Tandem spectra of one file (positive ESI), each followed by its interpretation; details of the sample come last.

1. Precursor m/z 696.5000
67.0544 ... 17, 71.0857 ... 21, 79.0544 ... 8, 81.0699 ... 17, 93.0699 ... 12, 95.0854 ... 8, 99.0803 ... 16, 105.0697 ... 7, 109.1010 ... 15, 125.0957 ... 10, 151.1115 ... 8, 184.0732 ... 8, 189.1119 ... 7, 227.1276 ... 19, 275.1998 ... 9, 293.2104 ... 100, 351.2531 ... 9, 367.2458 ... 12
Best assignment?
Tentative formulas, best first: C37H71NNaO9+ (score 0.08, explains 100%). Fragments with one fitting formula: 151.1115 C10H15O+, 125.0957 C8H13O+, 109.1010 C8H13+, 105.0697 C8H9+, 99.0803 C6H11O+, 95.0854 C7H11+, 93.0699 C7H9+, 81.0699 C6H9+, 79.0544 C6H7+, 71.0857 C5H11+, 67.0544 C5H7+. RT = 473 s

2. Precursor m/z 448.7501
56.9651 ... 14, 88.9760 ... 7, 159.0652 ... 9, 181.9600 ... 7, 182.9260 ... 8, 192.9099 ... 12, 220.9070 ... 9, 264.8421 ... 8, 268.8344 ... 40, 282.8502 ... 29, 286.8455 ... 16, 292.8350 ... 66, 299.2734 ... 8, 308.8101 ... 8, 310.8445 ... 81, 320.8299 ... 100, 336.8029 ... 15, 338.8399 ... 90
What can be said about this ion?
Likely inorganic or metal-containing ion. RT = 719 s

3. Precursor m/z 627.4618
67.0545 ... 40 [C5H7+], 71.0858 ... 55 [C5H11+], 79.0543 ... 17 [C6H7+], 81.0700 ... 53 [C6H9+], 91.0541 ... 14 [C7H7+], 93.0698 ... 58 [C7H9+], 95.0854 ... 49 [C7H11+], 99.0803 ... 46 [C6H11O+], 107.0853 ... 33 [C8H11+], 109.1010 ... 17 [C8H13+], 121.1009 ... 28 [C9H13+], 133.1010 ... 15 [C10H13+], 135.1166 ... 47 [C10H15+], 147.1166 ... 15 [C11H15+], 151.1119 ... 34 [C10H15O+], 161.1328 ... 14 [C12H17+], 179.1430 ... 100 [C12H19O+], 277.2159 ... 92 [C18H29O2+]
Best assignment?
Tentative composition C39H63O6+. Another ion of the same compound would help confirm this. RT = 497 s

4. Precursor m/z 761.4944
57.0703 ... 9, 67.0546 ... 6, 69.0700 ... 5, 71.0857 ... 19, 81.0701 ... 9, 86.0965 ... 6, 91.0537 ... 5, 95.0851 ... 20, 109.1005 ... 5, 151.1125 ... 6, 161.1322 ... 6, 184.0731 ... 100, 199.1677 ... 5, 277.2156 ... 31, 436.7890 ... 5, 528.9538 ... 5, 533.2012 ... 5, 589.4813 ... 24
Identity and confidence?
Fragments with one fitting formula: 161.1322 C12H17+, 109.1005 C8H13+, 95.0851 C7H11+, 86.0965 C5H12N+, 81.0701 C6H9+, 71.0857 C5H11+, 67.0546 C5H7+, 57.0703 C4H9+. RT = 549 s

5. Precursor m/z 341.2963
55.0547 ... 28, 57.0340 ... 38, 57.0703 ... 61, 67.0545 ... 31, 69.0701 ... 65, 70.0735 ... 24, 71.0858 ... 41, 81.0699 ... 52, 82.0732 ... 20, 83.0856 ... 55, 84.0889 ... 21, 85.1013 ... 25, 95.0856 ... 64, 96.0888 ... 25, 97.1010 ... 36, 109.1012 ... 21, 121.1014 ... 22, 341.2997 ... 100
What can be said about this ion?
Fragments with one fitting formula: 121.1014 C9H13+, 109.1012 C8H13+, 97.1010 C7H13+, 95.0856 C7H11+, 85.1013 C6H13+, 83.0856 C6H11+, 81.0699 C6H9+, 71.0858 C5H11+, 69.0701 C5H9+, 67.0545 C5H7+, 57.0703 C4H9+, 57.0340 C3H5O+, 55.0547 C4H7+. RT = 469 s

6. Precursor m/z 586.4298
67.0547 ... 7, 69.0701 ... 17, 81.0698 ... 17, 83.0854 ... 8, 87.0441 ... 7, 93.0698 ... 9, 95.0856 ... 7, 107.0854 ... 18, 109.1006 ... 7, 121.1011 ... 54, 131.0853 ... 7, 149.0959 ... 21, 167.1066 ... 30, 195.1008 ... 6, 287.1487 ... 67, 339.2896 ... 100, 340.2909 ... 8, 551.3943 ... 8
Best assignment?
Tentative formulas, best first: C32H60NO8+ (score 0.77, explains 97%). Under C32H60NO8+: peaks explained: 551.3943 C32H55O7+, 339.2896 C21H39O3+, 287.1487 C14H23O6+, 195.1008 C11H15O3+, 167.1066 C10H15O2+, 149.0959 C10H13O+, 131.0853 C10H11+, 121.1011 C9H13+, 109.1006 C8H13+, 107.0854 C8H11+, 95.0856 C7H11+, 93.0698 C7H9+, 87.0441 C4H7O2+, 83.0854 C6H11+, 81.0698 C6H9+, 69.0701 C5H9+, 67.0547 C5H7+. RT = 509 s

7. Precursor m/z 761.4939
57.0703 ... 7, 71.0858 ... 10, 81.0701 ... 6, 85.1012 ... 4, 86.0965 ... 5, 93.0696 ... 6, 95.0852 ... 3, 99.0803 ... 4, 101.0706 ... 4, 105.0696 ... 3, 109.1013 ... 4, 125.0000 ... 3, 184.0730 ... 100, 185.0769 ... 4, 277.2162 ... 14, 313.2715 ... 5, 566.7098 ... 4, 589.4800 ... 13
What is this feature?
Fragments with one fitting formula: 93.0696 C7H9+, 86.0965 C5H12N+, 81.0701 C6H9+, 71.0858 C5H11+, 57.0703 C4H9+. RT = 518 s

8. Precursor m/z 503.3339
67.0545 ... 4 [C5H7+], 71.0854 ... 3 [C5H11+], 81.0701 ... 7 [C6H9+], 95.0856 ... 5 [C7H11+], 103.9093 ... 2, 109.1011 ... 3 [C8H13+], 119.0854 ... 3 [C9H11+], 133.1009 ... 3 [C10H13+], 139.9675 ... 3, 165.0512 ... 3 [C7H10NaO3+], 167.0680 ... 23 [C7H12NaO3+], 173.0132 ... 3, 223.0907 ... 4, 337.2717 ... 5 [C19H38NaO3+], 353.9694 ... 3, 503.3336 ... 100 [C28H48NaO6+ precursor]
Which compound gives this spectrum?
Tentative composition C28H48NaO6+. RT = 494 s

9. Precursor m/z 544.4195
67.0547 ... 37 [C5H7+], 69.0702 ... 19 [C5H9+], 79.0543 ... 25 [C6H7+], 81.0700 ... 43 [C6H9+], 83.0855 ... 29 [C6H11+], 93.0697 ... 27 [C7H9+], 95.0854 ... 30 [C7H11+], 97.1011 ... 40 [C7H13+], 107.0855 ... 23 [C8H11+], 121.1008 ... 12 [C9H13+], 125.0960 ... 62 [C8H13O+], 135.1164 ... 11 [C10H15+], 189.1120 ... 66 [C9H17O4+], 227.1278 ... 100 [C12H19O4+], 245.1378 ... 67 [C12H21O5+], 277.2155 ... 21 [C18H29O2+], 339.2890 ... 80 [C21H39O3+], 509.3803 ... 25
Which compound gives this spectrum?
Tentative composition C30H58NO7+. RT = 508 s

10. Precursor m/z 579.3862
69.0701 ... 5 [C5H9+], 95.0854 ... 6 [C7H11+], 109.1007 ... 6 [C8H13+], 241.1042 ... 28 [C10H18NaO5+], 251.3043 ... 6, 301.2105 ... 7, 579.3871 ... 100 [C31H56NaO8+ precursor]
Which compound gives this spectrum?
Tentative composition C31H56NaO8+. RT = 495 s

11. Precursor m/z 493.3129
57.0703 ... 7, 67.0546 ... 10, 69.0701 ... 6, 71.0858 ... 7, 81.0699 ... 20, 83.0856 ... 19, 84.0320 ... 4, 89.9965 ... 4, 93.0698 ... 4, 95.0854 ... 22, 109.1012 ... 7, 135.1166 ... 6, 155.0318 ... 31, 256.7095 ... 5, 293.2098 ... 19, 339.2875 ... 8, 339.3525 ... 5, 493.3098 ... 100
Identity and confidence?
Tentative formulas, best first: C26H46NaO7+ (score 0.21, explains 75%). Fragments with one fitting formula: 135.1166 C10H15+, 109.1012 C8H13+, 95.0854 C7H11+, 93.0698 C7H9+, 83.0856 C6H11+, 81.0699 C6H9+, 71.0858 C5H11+, 69.0701 C5H9+, 67.0546 C5H7+, 57.0703 C4H9+. RT = 474 s

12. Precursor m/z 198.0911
83.0858 ... 2, 91.0542 ... 100 [C7H7+], 92.0573 ... 2, 106.0651 ... 3, 156.1746 ... 4, 181.1005 ... 7, 198.0887 ... 23
What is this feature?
Tentative composition C13H12NO+. The call may need more than this one scan. RT = 704 s

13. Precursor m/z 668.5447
55.0546 ... 7 [C4H7+], 59.0496 ... 8 [C3H7O+], 71.0859 ... 7 [C5H11+], 81.0701 ... 10 [C6H9+], 83.0856 ... 9 [C6H11+], 95.0856 ... 8 [C7H11+], 97.1008 ... 11 [C7H13+], 99.0804 ... 22 [C6H11O+], 125.0962 ... 8 [C8H13O+], 151.1122 ... 8 [C10H15O+], 161.1324 ... 10 [C12H17+], 189.1117 ... 7 [C9H17O4+], 227.1275 ... 100 [C12H19O4+], 277.2156 ... 16 [C18H29O2+], 333.2032 ... 9, 339.2889 ... 23 [C21H39O3+], 351.2521 ... 25 [C21H35O4+], 437.3625 ... 7 [C27H49O4+]
Identity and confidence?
Tentative composition C39H74NO7+. RT = 562 s

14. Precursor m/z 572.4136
57.0704 ... 15 [C4H9+], 59.0497 ... 16 [C3H7O+], 71.0859 ... 14 [C5H11+], 81.0702 ... 25 [C6H9+], 83.0856 ... 15 [C6H11+], 85.1011 ... 13 [C6H13+], 95.0854 ... 15 [C7H11+], 107.0853 ... 9 [C8H11+], 109.1012 ... 15 [C8H13+], 133.1011 ... 32 [C10H13+], 161.0960 ... 12 [C11H13O+], 225.1122 ... 9 [C12H17O4+], 287.1984 ... 9, 299.1489 ... 85 [C15H23O6+], 313.2722 ... 100, 314.2760 ... 12, 339.2876 ... 9, 537.3811 ... 12
Identity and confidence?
Ion C31H58NO8+, likely [M+NH4]+ of C31H54O8; structure open. Class: Glycerolipids. RT = 505 s

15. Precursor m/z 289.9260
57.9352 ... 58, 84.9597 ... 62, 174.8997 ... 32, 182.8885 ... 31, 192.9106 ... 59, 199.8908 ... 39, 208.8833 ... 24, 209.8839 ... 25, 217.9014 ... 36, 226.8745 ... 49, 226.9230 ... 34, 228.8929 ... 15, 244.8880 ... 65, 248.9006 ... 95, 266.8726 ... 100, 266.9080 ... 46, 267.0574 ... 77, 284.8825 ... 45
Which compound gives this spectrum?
Likely inorganic or metal-containing ion. RT = 723 s

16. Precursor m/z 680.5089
67.0546 ... 17 [C5H7+], 69.0702 ... 17 [C5H9+], 71.0858 ... 19 [C5H11+], 81.0698 ... 25 [C6H9+], 83.0855 ... 8 [C6H11+], 93.0696 ... 14 [C7H9+], 95.0853 ... 27 [C7H11+], 99.0805 ... 8 [C6H11O+], 107.0854 ... 16 [C8H11+], 109.1009 ... 17 [C8H13+], 153.1270 ... 9 [C10H17O+], 275.1995 ... 6 [C18H27O2+], 279.2307 ... 8 [C18H31O2+], 293.2104 ... 100 [C18H29O3+], 294.2149 ... 7, 353.2692 ... 20 [C21H37O4+], 367.2476 ... 25 [C21H35O5+], 645.4691 ... 6
Identity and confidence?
Tentative composition C39H70NO8+. RT = 530 s

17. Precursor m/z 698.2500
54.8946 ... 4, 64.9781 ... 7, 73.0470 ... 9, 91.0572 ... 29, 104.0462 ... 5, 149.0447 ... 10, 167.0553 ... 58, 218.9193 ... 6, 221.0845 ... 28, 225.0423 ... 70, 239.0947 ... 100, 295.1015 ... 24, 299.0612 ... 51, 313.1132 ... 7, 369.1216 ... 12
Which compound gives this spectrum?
Likely siloxane background ion. RT = 638 s

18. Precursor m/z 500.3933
67.0545 ... 38 [C5H7+], 79.0845 ... 8, 81.0700 ... 16 [C6H9+], 83.0855 ... 14 [C6H11+], 95.0852 ... 12 [C7H11+], 109.1008 ... 71 [C8H13+], 119.0854 ... 8 [C9H11+], 172.9500 ... 7, 173.1165 ... 27 [C9H17O3+], 229.1432 ... 80 [C12H21O4+], 255.2498 ... 10, 291.8236 ... 9, 311.2575 ... 100 [C19H35O3+], 312.1990 ... 8, 465.3575 ... 50 [C28H49O5+ (H2O + NH3 lost)]
Annotation?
Ion C28H54NO6+, likely [M+NH4]+ of C28H50O6; structure open. Class: Glycerolipids. RT = 509 s

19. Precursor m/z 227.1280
55.0546 ... 5 [C4H7+], 57.0341 ... 5 [C3H5O+], 71.9642 ... 5, 73.9387 ... 5, 81.0699 ... 7 [C6H9+], 83.0855 ... 9 [C6H11+], 90.9765 ... 59, 91.0544 ... 8 [C7H7+], 97.1011 ... 35 [C7H13+], 100.1119 ... 9, 107.0853 ... 9 [C8H11+], 125.0961 ... 29 [C8H13O+], 135.0801 ... 6 [C9H11O+ (C3H8O3 lost)], 194.2250 ... 7, 225.0708 ... 6, 227.1285 ... 100 [C12H19O4+ precursor]
What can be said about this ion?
Ion formula C12H19O4+; adduct and structure open. A better scan would help confirm this. RT = 546 s

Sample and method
Organism or sample type: Mus musculus
Acquired on: Q Exactive
Preparation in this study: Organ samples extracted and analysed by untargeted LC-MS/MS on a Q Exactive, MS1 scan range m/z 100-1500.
Sex: female
Study: ABX 3D Mouse Plates 22-28
MassIVE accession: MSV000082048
